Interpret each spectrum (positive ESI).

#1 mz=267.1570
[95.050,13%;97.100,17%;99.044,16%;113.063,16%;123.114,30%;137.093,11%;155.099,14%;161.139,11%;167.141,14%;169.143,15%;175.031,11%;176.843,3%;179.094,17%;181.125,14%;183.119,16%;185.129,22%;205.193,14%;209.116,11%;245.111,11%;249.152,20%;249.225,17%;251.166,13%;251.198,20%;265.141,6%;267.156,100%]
Tentative composition C13H24NaO4+. This ion alone may not settle the call. Observed at 5.7 min.

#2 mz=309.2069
[95.089,7%;99.080,6% C6H11O+;107.061,6%;109.031,6%;125.097,6% C8H13O+;135.121,7%;139.113,8% C9H15O+;143.098,7%;156.068,6%;163.117,6%;169.120,6%;179.110,6%;179.145,6% C12H19O+;193.122,100% C12H17O2+;194.125,22%;195.127,6%;205.124,6% C13H17O2+;210.120,7%;237.149,6% C14H21O3+ (C4H8O lost);247.197,7%;249.150,6% C15H21O3+ (C3H8O lost);251.166,7% C15H23O3+ (C3H6O lost);267.162,6% C15H23O4+ (C3H6 lost);268.162,6%;273.192,7%;275.200,9%;278.081,6%;291.196,52% C18H27O3+ (H2O lost);292.149,6%;292.195,12%;293.176,7% C17H25O4+ (CH4 lost);293.210,14%;294.206,6%;299.062,6%;307.188,6%;307.230,8%]
Tentatively the lipid FA 18:4;O2 (C18H28O4, [M+H]+). Observed at 5.8 min.

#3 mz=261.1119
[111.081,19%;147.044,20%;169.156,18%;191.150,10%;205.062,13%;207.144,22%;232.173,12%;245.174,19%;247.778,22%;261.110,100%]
Tentative composition C13H18NaO4+. This scan alone may not settle the call. Observed at 5.8 min.

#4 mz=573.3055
[91.057,7%;99.082,7% C6H11O+;109.067,14%;123.080,8% C8H11O+;125.098,7%;155.014,8%;159.111,7%;189.114,10% C9H17O4+;228.131,8%;257.250,8% C16H33O2+;261.034,7%;261.181,8%;265.216,8% C17H29O2+;283.151,8%;291.161,8% C17H23O4+;313.275,100% C19H37O3+;314.280,17%;315.283,11%;335.069,17%;335.182,8%;351.173,8%;385.181,9%;394.243,14%;416.229,8%;417.225,8% C17H38O9P+;417.258,8% C18H42O8P+;438.245,8%;520.253,8%;537.282,8% C25H46O10P+ (2 H2O lost);538.299,8%;539.347,11%;553.359,12%;555.292,27% C25H48O11P+ (H2O lost);570.333,10%;571.347,11%;571.358,10%]
Tentatively the lipid LPI 16:0 (C25H49O12P, [M+H]+). Observed at 5.8 min.

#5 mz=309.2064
[93.069,8% C7H9+;107.090,8%;109.105,9%;110.036,7%;117.066,10%;125.094,9%;134.934,8%;149.063,7%;155.107,11% C9H15O2+;161.061,10% C10H9O2+;163.145,8%;165.092,44% C10H13O2+;165.125,10%;166.093,7%;171.099,21%;173.080,7% C8H13O4+;177.126,9% C12H17O+;179.142,8% C12H19O+;182.124,7%;183.103,7% C10H15O3+;189.111,11% C9H17O4+;192.110,14%;193.085,8% C11H13O3+;207.143,7%;221.118,7% C13H17O3+ (C5H12O lost);235.206,8% C16H27O+ (C2H2O3 lost);245.189,11% C17H25O+ (CH2O2 + H2O lost);255.786,8%;263.195,15%;273.184,11% C18H25O2+ (2 H2O lost);281.219,10%;291.196,100% C18H27O3+ (H2O lost);292.197,48%;292.300,9%;293.236,8%;307.091,21%]
Tentative composition C18H29O4+. Observed at 5.8 min.

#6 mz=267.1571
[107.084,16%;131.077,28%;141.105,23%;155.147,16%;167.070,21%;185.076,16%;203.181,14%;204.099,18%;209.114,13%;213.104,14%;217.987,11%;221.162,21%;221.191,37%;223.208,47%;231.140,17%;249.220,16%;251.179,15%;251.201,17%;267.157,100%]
Tentative composition C15H23O4+. May be an in-source fragment. Much of the strong signal is not assigned to this ion. Observed at 5.8 min.

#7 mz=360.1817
[105.034,24% C7H5O+;163.076,100% C10H11O2+;164.079,15%;165.079,5%]
Tentatively Di(propylene glycol) dibenzoate, CC(COCC(C)OC(=O)c1ccccc1)OC(=O)c1ccccc1 (C20H22O5, [M+NH4]+). Observed at 5.9 min.
Structure candidates for C20H22O5 [M+NH4]+, most likely first: Di(propylene glycol) dibenzoate, CC(COCC(C)OC(=O)c1ccccc1)OC(=O)c1ccccc1, p=60%; 2-(2-benzoyloxypropoxy)propyl benzoate, CC(COC(=O)c1ccccc1)OCC(C)OC(=O)c1ccccc1, p=14%; 2-(1-benzoyloxypropan-2-yloxy)propyl benzoate, CC(COC(=O)c1ccccc1)OC(C)COC(=O)c1ccccc1, p=6%; 3-(3-benzoyloxypropoxy)propyl benzoate, O=C(OCCCOCCCOC(=O)c1ccccc1)c1ccccc1, p=4%; other, p=16%

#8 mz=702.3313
[85.061,6%;111.081,5% C7H11O+;147.064,6% C6H11O4+;157.084,5% C8H13O3+;163.076,100% C10H11O2+;163.110,9%;164.080,16%;164.101,8%;181.123,6% C11H17O2+;202.151,5%;207.172,6% C14H23O+;211.096,6% C11H15O4+;219.127,6%;251.205,6%;299.260,6% C18H35O3+;343.158,40%;355.273,5%;359.224,6%;360.183,7%;360.683,5%;361.238,11% C22H33O4+;365.137,94% C22H21O5+;369.238,5%;387.248,8%;415.239,11% C32H31+;471.264,6%;501.312,5%;524.274,6%;531.325,6% C38H43O2+;545.263,5%;597.309,6% C34H45O9+;605.391,5%;687.461,6%;699.369,7%;699.443,25%;700.450,16%]
Tentatively Di(propylene glycol) dibenzoate, CC(COCC(C)OC(=O)c1ccccc1)OC(=O)c1ccccc1 (C20H22O5, [2M+NH4]+). This ion alone may not settle the call. Observed at 5.9 min.

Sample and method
Instrument: maXis
Study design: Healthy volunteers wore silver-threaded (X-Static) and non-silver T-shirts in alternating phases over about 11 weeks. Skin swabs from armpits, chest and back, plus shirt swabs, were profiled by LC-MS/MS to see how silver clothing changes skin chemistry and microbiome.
This injection: run type: blank; method: reverse phase C18, positive ESI, Maxis Impact II
Study: Lululemon clothes study
Accession: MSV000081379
